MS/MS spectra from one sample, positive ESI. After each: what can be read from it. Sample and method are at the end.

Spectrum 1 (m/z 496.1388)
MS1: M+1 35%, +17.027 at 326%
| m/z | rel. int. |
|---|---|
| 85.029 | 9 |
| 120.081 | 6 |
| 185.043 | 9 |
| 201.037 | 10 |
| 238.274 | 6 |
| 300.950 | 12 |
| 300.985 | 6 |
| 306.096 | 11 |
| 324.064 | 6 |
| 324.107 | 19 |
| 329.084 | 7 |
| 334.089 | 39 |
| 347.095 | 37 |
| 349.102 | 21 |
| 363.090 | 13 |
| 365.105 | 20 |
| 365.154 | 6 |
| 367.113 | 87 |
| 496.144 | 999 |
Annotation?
Fragments with one fitting formula: 120.081 C8H10N+, 85.029 C4H5O2+. Tentative formulas, best first: C21H26N3O9S+ (score 0.13, explains 88%). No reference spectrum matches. tR 5.0 min. CE 40.

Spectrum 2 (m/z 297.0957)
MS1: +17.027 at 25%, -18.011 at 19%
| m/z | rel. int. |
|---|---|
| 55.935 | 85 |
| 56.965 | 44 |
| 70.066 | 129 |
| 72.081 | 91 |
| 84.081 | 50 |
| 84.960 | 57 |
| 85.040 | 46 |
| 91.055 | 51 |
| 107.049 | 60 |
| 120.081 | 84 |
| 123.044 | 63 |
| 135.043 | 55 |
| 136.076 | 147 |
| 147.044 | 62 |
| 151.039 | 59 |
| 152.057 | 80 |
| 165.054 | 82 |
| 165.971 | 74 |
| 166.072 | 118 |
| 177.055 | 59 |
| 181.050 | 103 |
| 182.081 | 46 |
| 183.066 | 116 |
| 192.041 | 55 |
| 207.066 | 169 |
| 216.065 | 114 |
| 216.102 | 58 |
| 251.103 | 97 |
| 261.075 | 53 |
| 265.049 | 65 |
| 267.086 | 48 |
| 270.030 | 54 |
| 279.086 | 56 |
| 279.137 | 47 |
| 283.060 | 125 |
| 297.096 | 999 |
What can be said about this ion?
Precursor loses H2O to 279.086, C5H8O4 to 165.054, C6H10O4 to 151.039, C6H10O5 to 135.043. Fragments with one fitting formula: 123.044 C7H7O2+, 120.081 C8H10N+, 107.049 C7H7O+, 91.055 C7H7+, 85.040 C3H5N2O+, 84.081 C5H10N+, 72.081 C4H10N+, 70.066 C4H8N+. Often a marker: 120.081 (phenylalanine immonium), 91.055 (benzyl or tropylium), 84.081 (lysine or pipecolate immonium); isomers are possible. Tentative formulas, best first: C8H18N4O6P+ (score 0.10, explains 65%). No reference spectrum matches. tR 5.0 min. CE 40.

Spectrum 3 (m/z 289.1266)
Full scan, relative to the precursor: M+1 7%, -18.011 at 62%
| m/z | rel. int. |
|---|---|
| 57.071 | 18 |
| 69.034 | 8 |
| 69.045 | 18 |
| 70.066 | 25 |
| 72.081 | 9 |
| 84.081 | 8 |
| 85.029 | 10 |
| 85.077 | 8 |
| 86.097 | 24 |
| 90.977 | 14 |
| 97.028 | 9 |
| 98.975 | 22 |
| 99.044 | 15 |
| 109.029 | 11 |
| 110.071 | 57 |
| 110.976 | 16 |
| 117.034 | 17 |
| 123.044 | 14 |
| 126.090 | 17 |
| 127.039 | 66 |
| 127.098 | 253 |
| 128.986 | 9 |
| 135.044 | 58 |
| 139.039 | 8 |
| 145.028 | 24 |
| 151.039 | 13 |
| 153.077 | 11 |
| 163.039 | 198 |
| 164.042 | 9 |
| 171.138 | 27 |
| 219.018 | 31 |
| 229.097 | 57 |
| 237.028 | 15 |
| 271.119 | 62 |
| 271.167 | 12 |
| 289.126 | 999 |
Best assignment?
Fragments with one fitting formula: 127.098 C5H11N4+, 127.039 C6H7O3+, 110.071 C5H8N3+, 99.044 C5H7O2+, 86.097 C5H12N+, 70.066 C4H8N+, 69.045 C3H5N2+, 57.071 C4H9+. Often a marker: 110.071 (histidine immonium); isomers are possible. No confident formula. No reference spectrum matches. tR 4.9 min. CE 40.

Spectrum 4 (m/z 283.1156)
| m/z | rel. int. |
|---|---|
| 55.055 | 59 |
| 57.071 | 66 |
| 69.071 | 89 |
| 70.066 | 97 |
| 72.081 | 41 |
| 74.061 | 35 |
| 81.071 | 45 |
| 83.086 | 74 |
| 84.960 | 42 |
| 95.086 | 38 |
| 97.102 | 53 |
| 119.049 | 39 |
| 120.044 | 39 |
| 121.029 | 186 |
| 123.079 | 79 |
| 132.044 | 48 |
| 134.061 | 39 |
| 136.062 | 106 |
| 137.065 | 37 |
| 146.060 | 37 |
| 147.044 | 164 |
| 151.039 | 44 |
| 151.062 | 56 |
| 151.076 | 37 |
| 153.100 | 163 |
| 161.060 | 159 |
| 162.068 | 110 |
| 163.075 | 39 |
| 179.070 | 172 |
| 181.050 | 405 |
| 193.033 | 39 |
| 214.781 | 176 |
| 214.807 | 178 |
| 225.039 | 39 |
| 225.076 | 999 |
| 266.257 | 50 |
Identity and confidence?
Fragments with one fitting formula: 151.062 C6H7N4O+, 136.062 C5H6N5+, 97.102 C7H13+, 83.086 C6H11+, 70.066 C4H8N+, 69.071 C5H9+, 57.071 C4H9+. No confident formula. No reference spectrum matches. The spectrum may be mixed. tR 5.0 min. CE 40.

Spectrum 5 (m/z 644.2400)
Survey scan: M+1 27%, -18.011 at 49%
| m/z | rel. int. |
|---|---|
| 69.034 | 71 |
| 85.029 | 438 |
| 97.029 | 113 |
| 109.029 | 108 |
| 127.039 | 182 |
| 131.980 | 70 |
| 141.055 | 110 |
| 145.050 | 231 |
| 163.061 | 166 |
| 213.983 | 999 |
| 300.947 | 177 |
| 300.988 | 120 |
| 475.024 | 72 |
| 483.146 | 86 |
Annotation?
C25H42NO18+; most likely C25H38O18 as [M+NH4]+. No structure assigned. tR 5.0 min. CE 40.
Chance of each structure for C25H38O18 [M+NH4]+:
COc1cc(O)ccc1OC1OC(COC2OC(COC3OC(CO)C(O)C(O)C3O)C(O)C(O)C2O)C(O)C(O)C1O (16%)
COc1ccc(OC2OC(COC3OC(COC4OC(CO)C(O)C(O)C4O)C(O)C(O)C3O)C(O)C(O)C2O)cc1O (12%)
COc1cc(OC2OC(COC3OC(COC4OC(CO)C(O)C(O)C4O)C(O)C(O)C3O)C(O)C(O)C2O)ccc1O (6%)
something else (66%)
Peaks:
300.988 C3H9O16+
163.061 C6H11O5+
145.050 C6H9O4+
141.055 C7H9O3+
127.039 C6H7O3+
109.029 C6H5O2+
97.029 C5H5O2+
85.029 C4H5O2+
69.034 C4H5O+

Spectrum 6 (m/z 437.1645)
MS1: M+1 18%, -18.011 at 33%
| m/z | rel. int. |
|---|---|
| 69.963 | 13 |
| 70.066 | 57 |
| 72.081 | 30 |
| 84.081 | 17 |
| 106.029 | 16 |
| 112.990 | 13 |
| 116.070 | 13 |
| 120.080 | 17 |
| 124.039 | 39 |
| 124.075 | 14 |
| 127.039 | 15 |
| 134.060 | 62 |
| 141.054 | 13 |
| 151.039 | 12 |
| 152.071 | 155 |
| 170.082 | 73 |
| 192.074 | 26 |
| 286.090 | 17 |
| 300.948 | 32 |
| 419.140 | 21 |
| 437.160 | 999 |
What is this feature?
Fragments with one fitting formula: 170.082 C8H12NO3+, 152.071 C8H10NO2+, 84.081 C5H10N+, 72.081 C4H10N+. No confident formula. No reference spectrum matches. tR 5.0 min. CE 40.

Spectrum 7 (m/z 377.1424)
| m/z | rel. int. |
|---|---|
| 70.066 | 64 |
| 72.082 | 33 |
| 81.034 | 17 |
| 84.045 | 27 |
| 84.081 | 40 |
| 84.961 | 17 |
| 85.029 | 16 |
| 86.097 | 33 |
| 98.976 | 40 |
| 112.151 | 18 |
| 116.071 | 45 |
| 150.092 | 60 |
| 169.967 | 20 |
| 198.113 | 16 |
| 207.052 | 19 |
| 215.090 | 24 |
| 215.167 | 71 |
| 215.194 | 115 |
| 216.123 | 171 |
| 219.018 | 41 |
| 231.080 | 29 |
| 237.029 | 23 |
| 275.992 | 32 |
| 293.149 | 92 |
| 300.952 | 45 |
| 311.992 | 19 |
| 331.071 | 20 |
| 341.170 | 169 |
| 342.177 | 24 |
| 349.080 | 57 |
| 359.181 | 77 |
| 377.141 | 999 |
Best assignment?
Fragments with one fitting formula: 150.092 C9H12NO+, 116.071 C5H10NO2+, 86.097 C5H12N+, 85.029 C4H5O2+, 84.081 C5H10N+, 84.045 C4H6NO+, 81.034 C5H5O+, 72.082 C4H10N+, 70.066 C4H8N+. Often a marker: 86.097 (leucine or isoleucine immonium), 84.081 (lysine or pipecolate immonium), 84.045 (glutamate or glutamine fragment); isomers are possible. No confident formula. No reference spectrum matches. The spectrum may be mixed. tR 4.9 min. CE 40.

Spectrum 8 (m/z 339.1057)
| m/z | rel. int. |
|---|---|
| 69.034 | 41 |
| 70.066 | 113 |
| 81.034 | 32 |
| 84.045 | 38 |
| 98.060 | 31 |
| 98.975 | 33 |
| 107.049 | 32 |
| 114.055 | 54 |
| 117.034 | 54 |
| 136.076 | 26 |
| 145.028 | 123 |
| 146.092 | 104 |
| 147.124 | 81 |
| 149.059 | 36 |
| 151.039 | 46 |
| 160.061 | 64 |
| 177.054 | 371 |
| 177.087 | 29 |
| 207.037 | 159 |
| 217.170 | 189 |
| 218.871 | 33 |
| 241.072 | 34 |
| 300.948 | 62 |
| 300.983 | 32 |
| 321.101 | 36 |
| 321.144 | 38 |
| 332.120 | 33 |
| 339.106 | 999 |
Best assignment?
Precursor loses C6H10O5 to 177.054. Fragments with one fitting formula: 147.124 C5H15N4O+, 146.092 C5H12N3O2+, 114.055 C5H8NO2+, 98.060 C5H8NO+, 84.045 C4H6NO+, 81.034 C5H5O+, 70.066 C4H8N+, 69.034 C4H5O+. Often a marker: 70.066 (proline immonium); isomers are possible. No confident formula. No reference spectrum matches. The spectrum may be mixed. tR 4.9 min. CE 40.

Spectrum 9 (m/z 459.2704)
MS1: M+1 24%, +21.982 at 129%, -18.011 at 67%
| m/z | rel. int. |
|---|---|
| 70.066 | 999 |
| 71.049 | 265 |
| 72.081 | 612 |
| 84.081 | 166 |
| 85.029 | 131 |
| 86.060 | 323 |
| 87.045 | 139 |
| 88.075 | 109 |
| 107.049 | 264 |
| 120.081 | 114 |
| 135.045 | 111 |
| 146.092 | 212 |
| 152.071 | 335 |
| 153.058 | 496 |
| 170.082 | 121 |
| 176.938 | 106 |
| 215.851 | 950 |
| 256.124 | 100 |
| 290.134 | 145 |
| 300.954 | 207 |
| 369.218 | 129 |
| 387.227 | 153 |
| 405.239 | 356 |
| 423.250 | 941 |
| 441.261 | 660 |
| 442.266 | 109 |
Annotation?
Precursor loses H2O to 441.261, 2 H2O to 423.250, 3 H2O to 405.239. Fragments with one fitting formula: 170.082 C8H12NO3+, 152.071 C8H10NO2+, 120.081 C8H10N+, 107.049 C7H7O+, 88.075 C4H10NO+, 87.045 C4H7O2+, 86.060 C4H8NO+, 85.029 C4H5O2+, 84.081 C5H10N+, 72.081 C4H10N+, 71.049 C4H7O+, 70.066 C4H8N+. Often a marker: 84.081 (lysine or pipecolate immonium), 70.066 (proline immonium); isomers are possible. No confident formula. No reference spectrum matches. tR 5.0 min. CE 40.

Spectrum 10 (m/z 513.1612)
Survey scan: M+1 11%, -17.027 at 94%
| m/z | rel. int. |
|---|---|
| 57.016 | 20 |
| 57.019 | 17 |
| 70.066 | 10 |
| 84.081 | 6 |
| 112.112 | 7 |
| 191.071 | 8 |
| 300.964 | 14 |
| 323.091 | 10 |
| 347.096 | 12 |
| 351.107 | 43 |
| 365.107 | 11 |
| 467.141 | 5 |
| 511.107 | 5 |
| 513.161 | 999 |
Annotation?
Fragments with one fitting formula: 112.112 C7H14N+, 84.081 C5H10N+, 70.066 C4H8N+. Often a marker: 70.066 (proline immonium); isomers are possible. No confident formula. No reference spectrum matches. tR 5.0 min. CE 40.

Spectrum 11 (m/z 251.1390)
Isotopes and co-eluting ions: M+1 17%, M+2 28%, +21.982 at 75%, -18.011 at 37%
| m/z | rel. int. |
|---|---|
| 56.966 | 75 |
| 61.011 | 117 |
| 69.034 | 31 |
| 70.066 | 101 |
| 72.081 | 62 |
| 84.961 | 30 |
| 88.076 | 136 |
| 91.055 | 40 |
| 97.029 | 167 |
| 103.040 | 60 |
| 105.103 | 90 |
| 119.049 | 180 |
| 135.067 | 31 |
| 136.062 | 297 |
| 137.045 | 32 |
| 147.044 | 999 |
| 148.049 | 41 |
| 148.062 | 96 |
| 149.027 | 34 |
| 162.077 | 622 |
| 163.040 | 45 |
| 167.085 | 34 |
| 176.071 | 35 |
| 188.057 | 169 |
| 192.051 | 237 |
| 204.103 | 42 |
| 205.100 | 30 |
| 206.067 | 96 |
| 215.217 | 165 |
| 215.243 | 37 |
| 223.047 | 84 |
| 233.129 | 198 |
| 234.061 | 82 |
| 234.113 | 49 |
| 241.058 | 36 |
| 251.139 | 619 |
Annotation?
C13H19N2O3+; most likely C13H18N2O3 as [M+H]+. No structure assigned. tR 5.0 min. CE 40.
Chance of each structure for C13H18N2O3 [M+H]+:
1-Coumaroyl-2-hydroxyputrescine, NCCC(O)CNC(=O)C=Cc1ccc(O)cc1 (12%)
NCCCCN(O)C(=O)C=Cc1ccc(O)cc1 (4%)
something else (84%)
Peaks:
251.139 C13H19N2O3+ (precursor)
234.113 C13H16NO3+
233.129 C13H17N2O2+
204.103 C12H14NO2+
163.040 C9H7O3+
147.044 C9H7O2+
119.049 C8H7O+
105.103 C4H13N2O+
103.040 C4H7O3+
97.029 C5H5O2+
91.055 C7H7+
88.076 C4H10NO+
72.081 C4H10N+
70.066 C4H8N+

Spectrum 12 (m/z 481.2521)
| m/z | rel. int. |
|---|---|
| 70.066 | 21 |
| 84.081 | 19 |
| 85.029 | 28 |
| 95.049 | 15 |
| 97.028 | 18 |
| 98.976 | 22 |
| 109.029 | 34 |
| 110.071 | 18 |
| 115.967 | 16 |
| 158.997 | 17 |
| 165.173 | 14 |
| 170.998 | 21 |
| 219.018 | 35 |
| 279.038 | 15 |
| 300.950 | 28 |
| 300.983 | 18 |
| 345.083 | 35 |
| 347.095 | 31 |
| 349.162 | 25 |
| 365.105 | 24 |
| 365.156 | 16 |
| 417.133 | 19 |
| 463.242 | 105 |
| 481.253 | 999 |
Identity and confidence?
Precursor loses H2O to 463.242. Fragments with one fitting formula: 110.071 C5H8N3+, 109.029 C6H5O2+, 97.028 C5H5O2+, 95.049 C6H7O+, 85.029 C4H5O2+, 84.081 C5H10N+, 70.066 C4H8N+. Often a marker: 110.071 (histidine immonium), 84.081 (lysine or pipecolate immonium), 70.066 (proline immonium); isomers are possible. No confident formula. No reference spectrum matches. The spectrum may be mixed. tR 4.9 min. CE 40.

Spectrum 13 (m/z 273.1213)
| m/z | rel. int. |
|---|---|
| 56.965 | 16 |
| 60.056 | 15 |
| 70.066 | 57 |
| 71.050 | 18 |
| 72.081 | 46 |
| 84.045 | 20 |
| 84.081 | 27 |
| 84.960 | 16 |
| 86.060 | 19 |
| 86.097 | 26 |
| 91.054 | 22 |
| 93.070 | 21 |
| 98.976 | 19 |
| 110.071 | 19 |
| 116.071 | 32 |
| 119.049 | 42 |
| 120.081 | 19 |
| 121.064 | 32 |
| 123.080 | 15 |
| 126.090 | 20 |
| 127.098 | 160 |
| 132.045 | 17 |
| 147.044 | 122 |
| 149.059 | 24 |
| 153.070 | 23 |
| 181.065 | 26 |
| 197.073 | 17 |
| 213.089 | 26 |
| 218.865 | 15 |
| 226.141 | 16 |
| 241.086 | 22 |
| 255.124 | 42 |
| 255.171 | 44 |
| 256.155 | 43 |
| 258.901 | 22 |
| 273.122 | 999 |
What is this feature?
Tentative composition C13H18N2NaO3+. This scan alone may not settle the call. The spectrum may be mixed. tR 5.0 min. CE 40.
Peaks:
273.122 C13H18N2NaO3+ (precursor)
213.089 C12H14NaO2+
181.065 C13H9O+
153.070 C12H9+
149.059 C9H9O2+
147.044 C9H7O2+
132.045 C8H6NO+
126.090 C5H13NNaO+
123.080 C8H11O+
121.064 C8H9O+
120.081 C8H10N+
119.049 C8H7O+
116.071 C5H10NO2+
93.070 C7H9+
91.054 C7H7+
86.097 C5H12N+
86.060 C4H8NO+
84.081 C5H10N+
84.045 C4H6NO+
72.081 C4H10N+
71.050 C4H7O+
70.066 C4H8N+

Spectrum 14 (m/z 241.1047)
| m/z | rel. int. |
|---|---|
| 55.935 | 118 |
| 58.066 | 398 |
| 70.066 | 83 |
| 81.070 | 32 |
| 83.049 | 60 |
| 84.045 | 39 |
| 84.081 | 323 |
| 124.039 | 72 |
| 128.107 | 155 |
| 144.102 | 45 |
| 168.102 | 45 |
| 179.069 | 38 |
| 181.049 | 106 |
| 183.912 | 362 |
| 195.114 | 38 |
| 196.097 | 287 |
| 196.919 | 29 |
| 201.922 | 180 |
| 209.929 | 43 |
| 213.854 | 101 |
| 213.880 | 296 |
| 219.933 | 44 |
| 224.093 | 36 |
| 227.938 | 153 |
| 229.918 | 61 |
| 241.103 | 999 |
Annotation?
Fragments with one fitting formula: 84.081 C5H10N+, 84.045 C4H6NO+, 83.049 C5H7O+, 81.070 C6H9+, 70.066 C4H8N+. Often a marker: 84.081 (lysine or pipecolate immonium), 70.066 (proline immonium); isomers are possible. No confident formula. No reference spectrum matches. The spectrum may be mixed. tR 4.9 min. CE 40.

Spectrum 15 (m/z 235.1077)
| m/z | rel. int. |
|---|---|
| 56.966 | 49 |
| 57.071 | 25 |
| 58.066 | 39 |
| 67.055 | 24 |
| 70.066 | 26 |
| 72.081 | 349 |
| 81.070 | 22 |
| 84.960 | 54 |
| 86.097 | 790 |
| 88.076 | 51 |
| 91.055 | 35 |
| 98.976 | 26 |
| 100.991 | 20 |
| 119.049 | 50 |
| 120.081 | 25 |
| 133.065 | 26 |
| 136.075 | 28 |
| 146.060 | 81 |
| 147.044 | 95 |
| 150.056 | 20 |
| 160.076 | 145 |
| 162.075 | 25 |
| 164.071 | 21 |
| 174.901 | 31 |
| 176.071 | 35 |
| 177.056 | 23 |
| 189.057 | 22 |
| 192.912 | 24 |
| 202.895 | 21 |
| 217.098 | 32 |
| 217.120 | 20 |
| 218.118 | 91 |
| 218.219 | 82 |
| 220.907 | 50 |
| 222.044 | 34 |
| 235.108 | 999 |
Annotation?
C12H15N2O3+; most likely C12H14N2O3 as [M+H]+. No structure assigned. The spectrum may be mixed. tR 5.0 min. CE 40.

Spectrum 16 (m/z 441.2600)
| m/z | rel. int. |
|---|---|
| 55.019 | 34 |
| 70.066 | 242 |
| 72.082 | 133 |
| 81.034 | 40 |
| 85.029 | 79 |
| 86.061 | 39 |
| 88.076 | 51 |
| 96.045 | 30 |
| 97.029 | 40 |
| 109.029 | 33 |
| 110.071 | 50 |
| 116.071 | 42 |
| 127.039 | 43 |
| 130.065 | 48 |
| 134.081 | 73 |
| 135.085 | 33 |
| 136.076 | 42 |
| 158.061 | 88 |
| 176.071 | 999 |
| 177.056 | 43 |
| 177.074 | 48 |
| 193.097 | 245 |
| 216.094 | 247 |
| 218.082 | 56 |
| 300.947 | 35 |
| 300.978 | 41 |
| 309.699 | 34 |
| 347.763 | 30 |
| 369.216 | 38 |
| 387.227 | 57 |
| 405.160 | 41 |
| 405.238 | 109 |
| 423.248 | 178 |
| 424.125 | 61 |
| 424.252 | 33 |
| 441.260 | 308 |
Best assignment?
Tentative formulas, best first: C22H37N2O7+ (score 0.65, explains 80%). The first would be C22H36N2O7 as [M+H]+. Assuming C22H37N2O7+: assigned ions: 405.238 C22H33N2O5+, 218.082 C12H12NO3+, 193.097 C10H13N2O2+, 177.056 C10H9O3+, 176.071 C10H10NO2+, 158.061 C10H8NO+, 136.076 C8H10NO+, 134.081 C5H12NO3+, 130.065 C9H8N+, 127.039 C6H7O3+, 116.071 C5H10NO2+, 88.076 C4H10NO+, 85.029 C4H5O2+, 72.082 C4H10N+, 70.066 C4H8N+. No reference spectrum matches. The spectrum may be mixed. tR 5.0 min. CE 40.

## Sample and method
Organism or sample type: Triticum aestivum
Mass spectrometer: Thermo Q Exactive HF-X Orbitrap
Run details: strain: Zhoumai 22; material: grain; extract: 80% methanol; method: positive polarity, C18; cultivar: ZM22; chromatography: Reversed phase; Thermo Hypersil GOLD C18 (100 x 2.1mm, 1.9um)
Study: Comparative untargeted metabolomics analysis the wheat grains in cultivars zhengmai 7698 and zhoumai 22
